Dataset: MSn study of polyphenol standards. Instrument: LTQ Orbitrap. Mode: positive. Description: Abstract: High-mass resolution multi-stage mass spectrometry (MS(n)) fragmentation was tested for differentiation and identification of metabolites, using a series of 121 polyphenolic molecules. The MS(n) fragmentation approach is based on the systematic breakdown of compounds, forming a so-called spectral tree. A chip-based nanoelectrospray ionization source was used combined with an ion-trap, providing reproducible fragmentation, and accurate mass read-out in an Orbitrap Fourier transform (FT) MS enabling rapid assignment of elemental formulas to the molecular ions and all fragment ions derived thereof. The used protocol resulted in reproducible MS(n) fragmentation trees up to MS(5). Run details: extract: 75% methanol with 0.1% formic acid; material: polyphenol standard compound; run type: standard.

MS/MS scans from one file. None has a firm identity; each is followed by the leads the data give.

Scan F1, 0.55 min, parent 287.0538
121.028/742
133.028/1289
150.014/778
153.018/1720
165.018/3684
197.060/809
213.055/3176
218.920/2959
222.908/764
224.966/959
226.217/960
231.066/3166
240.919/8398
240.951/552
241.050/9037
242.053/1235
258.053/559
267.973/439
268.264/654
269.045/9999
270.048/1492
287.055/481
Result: Unknown.

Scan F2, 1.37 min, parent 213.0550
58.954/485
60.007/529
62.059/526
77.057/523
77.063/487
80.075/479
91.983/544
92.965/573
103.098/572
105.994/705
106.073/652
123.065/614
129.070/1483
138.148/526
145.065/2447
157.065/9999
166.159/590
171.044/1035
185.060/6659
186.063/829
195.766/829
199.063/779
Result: Fragments with one fitting formula: 62.059 C2H8NO+.

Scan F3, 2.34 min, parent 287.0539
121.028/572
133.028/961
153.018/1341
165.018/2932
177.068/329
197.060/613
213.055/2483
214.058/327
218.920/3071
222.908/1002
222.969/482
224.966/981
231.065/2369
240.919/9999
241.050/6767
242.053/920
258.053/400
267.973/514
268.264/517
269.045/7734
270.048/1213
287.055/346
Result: No annotation.

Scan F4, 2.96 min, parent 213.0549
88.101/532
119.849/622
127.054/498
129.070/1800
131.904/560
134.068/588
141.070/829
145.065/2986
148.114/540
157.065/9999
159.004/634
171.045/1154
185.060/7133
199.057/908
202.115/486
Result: Fragments with one fitting formula: 141.070 C11H9+.

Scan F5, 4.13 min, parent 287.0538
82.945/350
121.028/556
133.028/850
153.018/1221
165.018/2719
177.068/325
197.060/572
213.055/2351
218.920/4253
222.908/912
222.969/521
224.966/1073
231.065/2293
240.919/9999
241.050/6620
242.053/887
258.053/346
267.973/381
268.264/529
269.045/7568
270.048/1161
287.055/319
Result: Unassigned.

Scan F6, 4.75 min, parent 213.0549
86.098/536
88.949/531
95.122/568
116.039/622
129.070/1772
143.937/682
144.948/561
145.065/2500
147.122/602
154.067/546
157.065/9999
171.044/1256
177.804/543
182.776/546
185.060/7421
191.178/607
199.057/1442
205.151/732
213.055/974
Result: Unknown.

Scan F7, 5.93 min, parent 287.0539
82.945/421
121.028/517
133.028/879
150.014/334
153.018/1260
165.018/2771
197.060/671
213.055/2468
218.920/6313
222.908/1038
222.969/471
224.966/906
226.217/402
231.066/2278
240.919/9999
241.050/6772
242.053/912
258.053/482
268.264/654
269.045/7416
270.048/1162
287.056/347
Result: No annotation.

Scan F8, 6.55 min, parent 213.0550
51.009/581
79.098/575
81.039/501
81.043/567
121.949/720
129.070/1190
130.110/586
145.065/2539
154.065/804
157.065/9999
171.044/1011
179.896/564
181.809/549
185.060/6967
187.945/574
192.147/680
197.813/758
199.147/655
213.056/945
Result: No confident match or formula.

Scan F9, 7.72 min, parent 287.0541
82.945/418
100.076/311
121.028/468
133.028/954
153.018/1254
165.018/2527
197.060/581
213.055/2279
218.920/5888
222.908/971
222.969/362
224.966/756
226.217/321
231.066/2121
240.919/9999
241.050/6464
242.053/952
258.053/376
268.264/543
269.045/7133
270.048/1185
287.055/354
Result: No confident match or formula.

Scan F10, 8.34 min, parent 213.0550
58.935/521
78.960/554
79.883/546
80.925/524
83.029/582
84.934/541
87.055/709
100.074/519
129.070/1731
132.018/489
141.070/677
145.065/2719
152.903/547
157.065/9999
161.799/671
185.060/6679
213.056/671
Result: Fragments with one fitting formula: 87.055 C3H7N2O+.

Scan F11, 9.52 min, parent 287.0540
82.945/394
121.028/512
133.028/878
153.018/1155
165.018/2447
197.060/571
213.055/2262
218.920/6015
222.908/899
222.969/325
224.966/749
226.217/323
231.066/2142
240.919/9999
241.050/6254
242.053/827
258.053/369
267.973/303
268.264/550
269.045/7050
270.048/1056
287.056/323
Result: No confident match or formula.

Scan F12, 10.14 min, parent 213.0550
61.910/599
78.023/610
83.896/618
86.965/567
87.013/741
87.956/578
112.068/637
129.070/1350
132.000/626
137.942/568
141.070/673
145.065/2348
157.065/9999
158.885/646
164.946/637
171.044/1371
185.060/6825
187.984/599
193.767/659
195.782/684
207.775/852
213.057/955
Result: Fragments with one fitting formula: 141.070 C11H9+.

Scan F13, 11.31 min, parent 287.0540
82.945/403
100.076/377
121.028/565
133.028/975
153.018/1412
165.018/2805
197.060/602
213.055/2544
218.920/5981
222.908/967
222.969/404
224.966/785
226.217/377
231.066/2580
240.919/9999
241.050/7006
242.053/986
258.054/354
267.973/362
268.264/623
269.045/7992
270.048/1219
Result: Unassigned.

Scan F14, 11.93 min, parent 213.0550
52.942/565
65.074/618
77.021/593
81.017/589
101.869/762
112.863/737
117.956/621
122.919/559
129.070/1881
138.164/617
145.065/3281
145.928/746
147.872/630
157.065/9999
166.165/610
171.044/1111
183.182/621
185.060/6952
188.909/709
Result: Unassigned.

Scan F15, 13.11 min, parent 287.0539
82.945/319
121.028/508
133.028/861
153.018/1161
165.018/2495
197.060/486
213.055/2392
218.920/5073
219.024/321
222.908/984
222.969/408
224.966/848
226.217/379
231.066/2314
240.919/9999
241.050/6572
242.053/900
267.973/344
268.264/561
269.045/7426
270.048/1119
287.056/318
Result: No annotation.

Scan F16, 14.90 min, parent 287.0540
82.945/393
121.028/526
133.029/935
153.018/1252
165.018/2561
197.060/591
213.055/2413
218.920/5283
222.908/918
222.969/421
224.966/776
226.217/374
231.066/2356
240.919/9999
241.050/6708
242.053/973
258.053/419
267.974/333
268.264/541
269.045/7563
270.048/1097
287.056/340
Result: Unassigned.

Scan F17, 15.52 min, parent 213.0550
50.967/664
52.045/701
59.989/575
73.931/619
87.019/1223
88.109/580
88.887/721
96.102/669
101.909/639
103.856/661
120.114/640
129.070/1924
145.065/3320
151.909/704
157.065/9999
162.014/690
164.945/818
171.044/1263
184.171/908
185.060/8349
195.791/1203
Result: No confident match or formula.
